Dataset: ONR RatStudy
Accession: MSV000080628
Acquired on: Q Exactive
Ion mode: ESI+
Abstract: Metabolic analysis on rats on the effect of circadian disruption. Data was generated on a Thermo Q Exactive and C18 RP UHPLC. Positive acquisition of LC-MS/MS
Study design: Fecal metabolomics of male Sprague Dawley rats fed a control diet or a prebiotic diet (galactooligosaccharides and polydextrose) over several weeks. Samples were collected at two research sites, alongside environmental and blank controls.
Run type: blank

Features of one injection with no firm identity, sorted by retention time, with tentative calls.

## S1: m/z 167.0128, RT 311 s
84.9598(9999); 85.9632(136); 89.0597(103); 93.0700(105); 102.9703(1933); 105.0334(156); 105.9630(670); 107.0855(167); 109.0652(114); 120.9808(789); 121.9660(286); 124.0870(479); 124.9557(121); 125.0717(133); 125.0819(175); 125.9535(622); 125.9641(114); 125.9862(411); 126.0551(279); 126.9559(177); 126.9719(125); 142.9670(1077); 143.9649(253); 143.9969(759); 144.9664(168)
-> Reads as inorganic or metal-containing ion. Confidence 0.80.

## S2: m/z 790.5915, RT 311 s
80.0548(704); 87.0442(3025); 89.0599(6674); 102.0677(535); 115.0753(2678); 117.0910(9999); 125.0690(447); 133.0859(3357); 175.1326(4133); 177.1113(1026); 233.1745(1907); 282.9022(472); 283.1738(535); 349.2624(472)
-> Tentative composition C39H84NO14+. This scan alone may not settle the call. Confidence 0.71.
Chance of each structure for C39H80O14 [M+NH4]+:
  0.31 CC(O)COC(C)COC(C)COC(C)COC(C)COC(C)COC(C)COC(C)COC(C)COC(C)COC(C)COC(C)COC(C)CO
  0.69 none of these
Annotated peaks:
  283.1738 C12H27O7+
  233.1745 C12H25O4+
  177.1113 C8H17O4+
  175.1326 C9H19O3+
  133.0859 C6H13O3+
  117.0910 C6H13O2+
  115.0753 C6H11O2+
  89.0599 C4H9O2+
  87.0442 C4H7O2+

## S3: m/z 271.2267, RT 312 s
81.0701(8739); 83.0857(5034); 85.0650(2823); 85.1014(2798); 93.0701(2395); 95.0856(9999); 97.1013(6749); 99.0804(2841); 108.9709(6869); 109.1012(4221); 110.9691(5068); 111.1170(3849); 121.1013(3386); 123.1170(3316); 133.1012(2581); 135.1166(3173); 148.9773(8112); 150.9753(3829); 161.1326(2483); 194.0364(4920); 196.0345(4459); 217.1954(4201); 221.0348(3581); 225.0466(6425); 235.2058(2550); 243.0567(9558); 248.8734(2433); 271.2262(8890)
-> Tentative composition C16H31O3+. Confidence 0.82.
Annotated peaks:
  271.2262 precursor
  235.2058 C16H27O+ loss of 2 H2O
  217.1954 C16H25+ loss of 3 H2O
  135.1166 C10H15+
  133.1012 C10H13+
  123.1170 C9H15+
  121.1013 C9H13+
  111.1170 C8H15+
  109.1012 C8H13+
  99.0804 C6H11O+
  97.1013 C7H13+
  95.0856 C7H11+
  93.0701 C7H9+
  85.1014 C6H13+
  85.0650 C5H9O+
  83.0857 C6H11+
  81.0701 C6H9+

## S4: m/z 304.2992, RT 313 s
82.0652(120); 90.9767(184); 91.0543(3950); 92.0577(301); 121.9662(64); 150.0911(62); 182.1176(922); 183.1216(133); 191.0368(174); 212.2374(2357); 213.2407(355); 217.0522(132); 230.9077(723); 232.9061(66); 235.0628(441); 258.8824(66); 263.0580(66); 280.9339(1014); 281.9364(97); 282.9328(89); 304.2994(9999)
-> [M]+ of C21H38N: Benzododecinium, CCCCCCCCCCCC[N+](C)(C)Cc1ccccc1, or an isomer much like it. This scan alone may not settle the call. Confidence 0.90.
Chance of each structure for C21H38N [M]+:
  0.90 Benzododecinium, CCCCCCCCCCCC[N+](C)(C)Cc1ccccc1
  0.10 none of these
Annotated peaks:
  304.2994 precursor
  212.2374 C14H30N+ loss of C7H8
  91.0543 C7H7+

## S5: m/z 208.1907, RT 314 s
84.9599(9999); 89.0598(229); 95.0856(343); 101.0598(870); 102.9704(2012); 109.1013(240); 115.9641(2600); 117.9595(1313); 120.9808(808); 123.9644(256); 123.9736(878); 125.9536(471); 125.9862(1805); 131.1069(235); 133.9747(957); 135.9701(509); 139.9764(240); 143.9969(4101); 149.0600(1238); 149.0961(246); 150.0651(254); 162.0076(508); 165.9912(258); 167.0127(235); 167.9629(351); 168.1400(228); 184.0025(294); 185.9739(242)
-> Tentative composition C10H26NO3+. This spectrum alone may not be enough to confirm it. Much of the strong signal is not assigned to this ion.

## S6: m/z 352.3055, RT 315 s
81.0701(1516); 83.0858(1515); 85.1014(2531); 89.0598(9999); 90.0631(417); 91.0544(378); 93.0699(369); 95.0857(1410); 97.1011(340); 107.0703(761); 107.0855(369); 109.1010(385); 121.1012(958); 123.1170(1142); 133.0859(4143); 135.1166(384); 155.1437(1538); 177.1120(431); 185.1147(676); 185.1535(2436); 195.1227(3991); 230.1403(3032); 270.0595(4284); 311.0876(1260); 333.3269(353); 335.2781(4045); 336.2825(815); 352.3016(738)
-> [M+NH4]+ of C18H38O5; a weak lead is 2-[2-[2-(2-decoxyethoxy)ethoxy]ethoxy]ethanol, CCCCCCCCCCOCCOCCOCCOCCO or something close to it. Confidence 0.51.
Chance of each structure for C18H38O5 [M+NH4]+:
  0.25 2-[2-[2-(2-decoxyethoxy)ethoxy]ethoxy]ethanol, CCCCCCCCCCOCCOCCOCCOCCO
  0.06 2-[2-[2-[2-(8-methylnonoxy)ethoxy]ethoxy]ethoxy]ethanol, CC(C)CCCCCCCOCCOCCOCCOCCO
  0.69 none of these
Annotated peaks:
  335.2781 C18H39O5+ loss of NH3
  195.1227 C8H19O5+
  185.1535 C11H21O2+
  155.1437 C10H19O+
  123.1170 C9H15+
  121.1012 C9H13+
  107.0703 C4H11O3+
  95.0857 C7H11+
  85.1014 C6H13+
  83.0858 C6H11+
  81.0701 C6H9+

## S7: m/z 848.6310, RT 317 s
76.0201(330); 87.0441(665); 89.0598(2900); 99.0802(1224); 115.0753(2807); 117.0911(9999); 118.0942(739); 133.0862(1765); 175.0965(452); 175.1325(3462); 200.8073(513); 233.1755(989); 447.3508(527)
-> Tentative composition C42H90NO15+. Confidence 0.56.
Chance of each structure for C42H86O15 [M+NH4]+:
  0.18 CC(O)COC(C)COC(C)COC(C)COC(C)COC(C)COC(C)COC(C)COC(C)COC(C)COC(C)COC(C)COC(C)COC(C)CO
  0.03 OCCCOCCCOCCCOCCCOCCCOCCCOCCCOCCCOCCCOCCCOCCCOCCCOCCCOCCCO
  0.79 none of these
Annotated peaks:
  233.1755 C12H25O4+
  175.1325 C9H19O3+
  175.0965 C8H15O4+
  133.0862 C6H13O3+
  117.0911 C6H13O2+
  115.0753 C6H11O2+
  99.0802 C6H11O+
  89.0598 C4H9O2+
  87.0441 C4H7O2+

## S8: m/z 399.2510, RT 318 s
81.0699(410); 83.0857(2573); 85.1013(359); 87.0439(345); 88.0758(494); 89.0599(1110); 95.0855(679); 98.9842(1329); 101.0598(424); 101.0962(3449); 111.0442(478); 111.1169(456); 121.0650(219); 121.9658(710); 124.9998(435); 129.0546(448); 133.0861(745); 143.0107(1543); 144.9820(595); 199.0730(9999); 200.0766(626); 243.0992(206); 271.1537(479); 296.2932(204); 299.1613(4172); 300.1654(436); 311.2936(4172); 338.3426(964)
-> Likely Tri(butoxyethyl)phosphate, CCCCOCCOP(=O)(OCCOCCCC)OCCOCCCC or a close isomer (C18H39O7P, [M+H]+). Class: Organic phosphoric acids and derivatives. Confidence 0.90.
Chance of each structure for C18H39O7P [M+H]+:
  0.45 Tri(butoxyethyl)phosphate, CCCCOCCOP(=O)(OCCOCCCC)OCCOCCCC
  0.55 none of these
Annotated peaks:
  299.1613 C12H28O6P+
  199.0730 C6H16O5P+
  143.0107 C2H8O5P+
  133.0861 C6H13O3+
  129.0546 C6H9O3+
  124.9998 C2H6O4P+
  111.1169 C8H15+
  111.0442 C6H7O2+
  101.0962 C6H13O+
  101.0598 C5H9O2+
  98.9842 H4O4P+
  95.0855 C7H11+
  89.0599 C4H9O2+
  83.0857 C6H11+
  81.0699 C6H9+

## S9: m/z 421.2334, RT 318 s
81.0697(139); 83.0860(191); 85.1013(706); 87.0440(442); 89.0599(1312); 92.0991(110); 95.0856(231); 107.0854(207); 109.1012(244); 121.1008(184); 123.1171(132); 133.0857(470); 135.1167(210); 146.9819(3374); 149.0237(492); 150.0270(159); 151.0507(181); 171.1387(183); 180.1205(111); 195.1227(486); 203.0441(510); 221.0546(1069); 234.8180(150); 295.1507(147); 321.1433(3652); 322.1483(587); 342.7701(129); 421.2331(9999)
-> [M+Na]+ of C18H39O7P, probably Tri(butoxyethyl)phosphate, CCCCOCCOP(=O)(OCCOCCCC)OCCOCCCC. Class: Organic phosphoric acids and derivatives. Confidence 0.86.
Chance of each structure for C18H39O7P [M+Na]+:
  0.86 Tri(butoxyethyl)phosphate, CCCCOCCOP(=O)(OCCOCCCC)OCCOCCCC
  0.14 none of these
Annotated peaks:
  421.2331 precursor
  321.1433 C12H27NaO6P+
  221.0546 C6H15NaO5P+
  203.0441 C6H13NaO4P+
  171.1387 C10H19O2+
  146.9819 C2H5NaO4P+
  135.1167 C10H15+
  133.0857 C6H13O3+
  121.1008 C9H13+
  109.1012 C8H13+
  107.0854 C8H11+
  95.0856 C7H11+
  89.0599 C4H9O2+
  87.0440 C4H7O2+
  85.1013 C6H13+
  83.0860 C6H11+

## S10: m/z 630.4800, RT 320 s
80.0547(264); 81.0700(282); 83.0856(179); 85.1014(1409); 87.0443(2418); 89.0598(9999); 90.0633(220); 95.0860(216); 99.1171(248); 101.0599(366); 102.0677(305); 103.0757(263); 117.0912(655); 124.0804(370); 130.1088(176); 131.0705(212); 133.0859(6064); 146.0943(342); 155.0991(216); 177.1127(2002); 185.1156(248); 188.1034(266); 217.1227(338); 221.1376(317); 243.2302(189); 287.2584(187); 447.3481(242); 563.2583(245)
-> [M+NH4]+ of C31H64O11; a weak lead is CCCCCCCCCCCOCCOCCOCCOCCOCCOCCOCCOCCOCCOCCO or something close to it. Confidence 0.52.
Chance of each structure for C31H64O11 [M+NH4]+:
  0.34 CCCCCCCCCCCOCCOCCOCCOCCOCCOCCOCCOCCOCCOCCO
  0.66 none of these
Annotated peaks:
  177.1127 C8H17O4+
  133.0859 C6H13O3+
  117.0912 C6H13O2+
  89.0598 C4H9O2+
  87.0443 C4H7O2+
  85.1014 C6H13+

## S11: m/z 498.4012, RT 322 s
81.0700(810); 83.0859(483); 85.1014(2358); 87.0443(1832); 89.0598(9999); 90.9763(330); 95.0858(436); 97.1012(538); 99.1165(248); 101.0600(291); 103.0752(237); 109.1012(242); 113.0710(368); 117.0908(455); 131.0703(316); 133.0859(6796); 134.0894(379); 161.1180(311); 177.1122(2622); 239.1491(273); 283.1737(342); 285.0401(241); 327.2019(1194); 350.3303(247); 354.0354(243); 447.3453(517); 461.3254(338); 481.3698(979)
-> [M+NH4]+ of C25H52O8; a weak lead is CCCCCCCCCCCOCCOCCOCCOCCOCCOCCOCCO or something close to it. Class: Organooxygen compounds. Confidence 0.51.
Chance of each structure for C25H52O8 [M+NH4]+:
  0.33 CCCCCCCCCCCOCCOCCOCCOCCOCCOCCOCCO
  0.67 none of these
Annotated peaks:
  481.3698 C25H53O8+ loss of NH3
  327.2019 C14H31O8+
  177.1122 C8H17O4+
  133.0859 C6H13O3+
  117.0908 C6H13O2+
  97.1012 C7H13+
  95.0858 C7H11+
  89.0598 C4H9O2+
  87.0443 C4H7O2+
  85.1014 C6H13+
  83.0859 C6H11+
  81.0700 C6H9+

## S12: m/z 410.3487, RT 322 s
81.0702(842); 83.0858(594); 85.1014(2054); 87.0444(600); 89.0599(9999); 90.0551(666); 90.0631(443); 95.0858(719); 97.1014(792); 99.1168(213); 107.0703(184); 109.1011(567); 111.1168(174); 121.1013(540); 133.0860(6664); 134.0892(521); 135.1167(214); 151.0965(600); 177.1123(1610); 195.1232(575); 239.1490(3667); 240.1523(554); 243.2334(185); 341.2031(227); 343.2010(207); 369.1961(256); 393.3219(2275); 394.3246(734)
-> [M+NH4]+ of C21H44O6; a weak lead is 2-[2-[2-[2-(2-undecoxyethoxy)ethoxy]ethoxy]ethoxy]ethanol, CCCCCCCCCCCOCCOCCOCCOCCOCCO or something close to it. Class: Organooxygen compounds. Confidence 0.52.
Chance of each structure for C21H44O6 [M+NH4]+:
  0.38 2-[2-[2-[2-(2-undecoxyethoxy)ethoxy]ethoxy]ethoxy]ethanol, CCCCCCCCCCCOCCOCCOCCOCCOCCO
  0.05 CC(C)CCCCCCCCOCCOCCOCCOCCOCCO
  0.57 none of these
Annotated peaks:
  393.3219 C21H45O6+ loss of NH3
  239.1490 C10H23O6+
  195.1232 C8H19O5+
  151.0965 C6H15O4+
  121.1013 C9H13+
  109.1011 C8H13+
  97.1014 C7H13+
  95.0858 C7H11+
  87.0444 C4H7O2+
  85.1014 C6H13+
  83.0858 C6H11+
  81.0702 C6H9+

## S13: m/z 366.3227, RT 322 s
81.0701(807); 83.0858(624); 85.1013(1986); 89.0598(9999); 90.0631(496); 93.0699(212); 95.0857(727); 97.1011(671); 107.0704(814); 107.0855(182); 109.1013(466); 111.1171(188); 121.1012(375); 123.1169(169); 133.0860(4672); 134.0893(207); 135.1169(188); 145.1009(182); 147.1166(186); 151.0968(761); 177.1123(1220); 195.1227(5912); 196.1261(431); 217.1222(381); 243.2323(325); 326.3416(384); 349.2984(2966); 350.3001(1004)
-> [M+NH4]+ of C19H40O5; a weak lead is 2-[2-[2-(2-undecoxyethoxy)ethoxy]ethoxy]ethanol, CCCCCCCCCCCOCCOCCOCCOCCO or something close to it. Confidence 0.50.
Chance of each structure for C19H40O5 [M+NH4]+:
  0.30 2-[2-[2-(2-undecoxyethoxy)ethoxy]ethoxy]ethanol, CCCCCCCCCCCOCCOCCOCCOCCO
  0.70 none of these
Annotated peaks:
  195.1227 C8H19O5+
  151.0968 C6H15O4+
  109.1013 C8H13+
  107.0704 C4H11O3+
  97.1011 C7H13+
  95.0857 C7H11+
  85.1013 C6H13+
  83.0858 C6H11+
  81.0701 C6H9+

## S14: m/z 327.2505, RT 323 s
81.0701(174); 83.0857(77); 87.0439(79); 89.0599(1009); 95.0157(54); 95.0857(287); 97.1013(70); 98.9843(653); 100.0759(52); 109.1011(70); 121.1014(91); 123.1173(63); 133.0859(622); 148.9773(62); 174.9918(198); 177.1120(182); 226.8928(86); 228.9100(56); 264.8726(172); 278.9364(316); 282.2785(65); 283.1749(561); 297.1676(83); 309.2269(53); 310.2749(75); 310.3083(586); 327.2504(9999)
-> Ion formula C17H36NaO4+; adduct and structure open. Another ion of the same compound would help confirm this.

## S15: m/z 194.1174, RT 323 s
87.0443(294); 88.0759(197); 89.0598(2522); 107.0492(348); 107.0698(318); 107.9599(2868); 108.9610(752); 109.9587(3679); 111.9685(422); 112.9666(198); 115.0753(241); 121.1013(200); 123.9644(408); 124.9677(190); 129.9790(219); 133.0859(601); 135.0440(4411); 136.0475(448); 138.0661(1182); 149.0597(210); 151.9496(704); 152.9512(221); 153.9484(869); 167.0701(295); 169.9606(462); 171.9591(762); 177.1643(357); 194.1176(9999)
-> Ion formula C11H16NO2+; adduct and structure open.

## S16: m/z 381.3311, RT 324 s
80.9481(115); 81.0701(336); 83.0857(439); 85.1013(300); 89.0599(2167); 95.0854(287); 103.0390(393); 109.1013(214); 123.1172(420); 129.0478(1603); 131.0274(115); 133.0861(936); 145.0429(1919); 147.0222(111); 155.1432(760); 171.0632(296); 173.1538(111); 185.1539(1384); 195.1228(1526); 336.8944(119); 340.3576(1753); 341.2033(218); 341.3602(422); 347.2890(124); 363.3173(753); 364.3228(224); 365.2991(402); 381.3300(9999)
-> No formula scored well. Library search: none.

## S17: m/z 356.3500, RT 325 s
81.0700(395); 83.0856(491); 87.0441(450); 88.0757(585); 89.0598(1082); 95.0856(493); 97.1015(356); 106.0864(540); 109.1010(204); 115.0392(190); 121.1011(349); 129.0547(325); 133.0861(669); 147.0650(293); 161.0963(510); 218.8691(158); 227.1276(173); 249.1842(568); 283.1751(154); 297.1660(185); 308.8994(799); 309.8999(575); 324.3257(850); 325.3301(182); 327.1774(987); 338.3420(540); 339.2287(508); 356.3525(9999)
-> Tentative composition C22H46NO2+. This scan alone may not settle the call. Confidence 0.84.
Annotated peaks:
  356.3525 precursor
  338.3420 C22H44NO+ loss of H2O
  324.3257 C21H42NO+ loss of CH4O
  121.1011 C9H13+
  109.1010 C8H13+
  106.0864 C4H12NO2+
  97.1015 C7H13+
  95.0856 C7H11+
  88.0757 C4H10NO+
  87.0441 C4H7O2+
  83.0856 C6H11+
  81.0700 C6H9+

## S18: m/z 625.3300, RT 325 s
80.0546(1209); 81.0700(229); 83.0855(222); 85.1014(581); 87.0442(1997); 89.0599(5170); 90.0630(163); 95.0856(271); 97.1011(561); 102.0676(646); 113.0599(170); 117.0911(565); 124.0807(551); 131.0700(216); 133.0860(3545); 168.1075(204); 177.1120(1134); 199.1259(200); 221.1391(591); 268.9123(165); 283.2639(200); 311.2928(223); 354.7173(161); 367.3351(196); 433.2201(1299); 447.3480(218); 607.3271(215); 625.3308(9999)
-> No formula scored well. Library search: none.

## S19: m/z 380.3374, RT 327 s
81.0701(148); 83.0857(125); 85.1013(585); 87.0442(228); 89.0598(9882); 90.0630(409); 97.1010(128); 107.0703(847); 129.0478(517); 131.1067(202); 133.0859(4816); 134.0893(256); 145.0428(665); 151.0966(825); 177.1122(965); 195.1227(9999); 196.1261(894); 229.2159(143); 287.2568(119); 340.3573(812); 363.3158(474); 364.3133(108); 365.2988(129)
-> Likely 3,6,9,12-Tetraoxatetracosan-1-ol, CCCCCCCCCCCCOCCOCCOCCOCCO or a close isomer (C20H42O5, [M+NH4]+). Confidence 0.84.
Chance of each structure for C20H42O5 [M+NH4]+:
  0.34 3,6,9,12-Tetraoxatetracosan-1-ol, CCCCCCCCCCCCOCCOCCOCCOCCO
  0.09 2-[2-[2-(2-dodecan-2-yloxyethoxy)ethoxy]ethoxy]ethanol, CCCCCCCCCCC(C)OCCOCCOCCOCCO
  0.06 2-[2-[2-(2-dodecan-3-yloxyethoxy)ethoxy]ethoxy]ethanol, CCCCCCCCCC(CC)OCCOCCOCCOCCO
  0.51 none of these
Annotated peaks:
  195.1227 C8H19O5+
  151.0966 C6H15O4+
  107.0703 C4H11O3+
  85.1013 C6H13+
